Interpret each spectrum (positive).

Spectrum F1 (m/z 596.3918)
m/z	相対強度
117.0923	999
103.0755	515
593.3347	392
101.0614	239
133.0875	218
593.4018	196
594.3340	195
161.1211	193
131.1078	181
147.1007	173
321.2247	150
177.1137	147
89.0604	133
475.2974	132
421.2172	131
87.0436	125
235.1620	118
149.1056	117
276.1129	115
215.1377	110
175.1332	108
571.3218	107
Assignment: Fragments with one fitting formula: 101.0614 C5H9O2+, 89.0604 C4H9O2+, 87.0436 C4H7O2+. tR 6.0 min.

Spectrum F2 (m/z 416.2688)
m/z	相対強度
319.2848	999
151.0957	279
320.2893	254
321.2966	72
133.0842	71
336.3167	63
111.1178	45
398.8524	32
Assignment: [M+NH4]+ of C18H38O7S; probably 2-[2-(2-dodecoxyethoxy)ethoxy]ethyl hydrogen sulfate, CCCCCCCCCCCCOCCOCCOCCOS(=O)(=O)O or a near isomer. (p = 0.74). tR 6.0 min.
Fragment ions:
111.1178 = C8H15+
133.0842 = C6H13O3+
151.0957 = C6H15O4+
319.2848 = C18H39O4+ (loss of H3NO3S)
Chance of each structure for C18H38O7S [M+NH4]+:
2-[2-(2-dodecoxyethoxy)ethoxy]ethyl hydrogen sulfate, CCCCCCCCCCCCOCCOCCOCCOS(=O)(=O)O, p=0.74
other, p=0.26

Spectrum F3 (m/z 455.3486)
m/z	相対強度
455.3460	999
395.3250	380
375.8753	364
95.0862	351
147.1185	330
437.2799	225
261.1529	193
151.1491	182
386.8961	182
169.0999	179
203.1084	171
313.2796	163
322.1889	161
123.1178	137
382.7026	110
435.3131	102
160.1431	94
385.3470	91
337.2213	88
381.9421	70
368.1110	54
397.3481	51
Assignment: Losses from the precursor: C2H4O2 to 395.3250. Fragments with one fitting formula: 160.1431 C7H18N3O+, 151.1491 C11H19+, 123.1178 C9H15+, 95.0862 C7H11+. tR 7.9 min.

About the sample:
Sample origin: Homo sapiens
Acquired on: maXis
Extract: ethanol-water 1:1
Clinical group: healthy
Material: facial skin swab
Method: C18 reverse phase, ESI positive, maXis
Study: Shiseido skin samples
Keywords: skin, beauty products
